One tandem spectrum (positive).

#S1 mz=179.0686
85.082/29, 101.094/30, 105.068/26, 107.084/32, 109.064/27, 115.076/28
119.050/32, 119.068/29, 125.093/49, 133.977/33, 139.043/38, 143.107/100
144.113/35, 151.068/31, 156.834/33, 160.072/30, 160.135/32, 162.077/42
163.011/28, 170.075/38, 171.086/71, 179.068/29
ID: Tentative composition C8H12NaO3+. This ion alone may not settle the call. Some main peaks are unassigned, so the spectrum may be mixed. Eluted at 1.3 min.

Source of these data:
Species: Homo sapiens
Mass spectrometer: maXis
Preparation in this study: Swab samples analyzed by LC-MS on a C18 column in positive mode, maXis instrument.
This injection: material: skin swab, ear; method: C18 column, positive mode, maXis
Study: Surferbiome London
